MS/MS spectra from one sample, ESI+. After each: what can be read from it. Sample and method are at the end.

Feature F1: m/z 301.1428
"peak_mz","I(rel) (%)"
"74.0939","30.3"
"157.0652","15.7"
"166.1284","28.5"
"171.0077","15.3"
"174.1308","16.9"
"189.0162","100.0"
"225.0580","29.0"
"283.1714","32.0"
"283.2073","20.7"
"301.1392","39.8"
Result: Ion C16H22NaO4+, likely [M+Na]+ of C16H22O4; structure open. Some main peaks are unassigned, so the spectrum may be mixed. RT 926 s.

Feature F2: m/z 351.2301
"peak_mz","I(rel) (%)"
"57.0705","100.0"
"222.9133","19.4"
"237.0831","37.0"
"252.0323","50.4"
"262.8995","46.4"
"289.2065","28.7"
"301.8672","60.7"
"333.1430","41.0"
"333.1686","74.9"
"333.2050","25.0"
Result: Ion formula probably C22H32NaO2+. This ion alone may not settle the call. RT 925 s.

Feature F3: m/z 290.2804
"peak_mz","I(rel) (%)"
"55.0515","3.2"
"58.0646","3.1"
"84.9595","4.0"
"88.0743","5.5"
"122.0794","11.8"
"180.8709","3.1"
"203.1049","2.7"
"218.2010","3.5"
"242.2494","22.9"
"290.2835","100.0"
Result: Unknown. RT 927 s.

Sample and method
Source: Mus musculus
Acquired on: 6545 Q-TOF LC/MS
Preparation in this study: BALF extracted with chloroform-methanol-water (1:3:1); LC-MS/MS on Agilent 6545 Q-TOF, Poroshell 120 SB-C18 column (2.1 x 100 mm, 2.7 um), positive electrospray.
Treatment: sham
Health: ARDS (acute respiratory distress syndrome)
Extract: chloroform-methanol-water (1:3:1)
Latitude and longitude as deposited: 40.00 N, 83.02 W
Material: bronchoalveolar lavage fluid
Study: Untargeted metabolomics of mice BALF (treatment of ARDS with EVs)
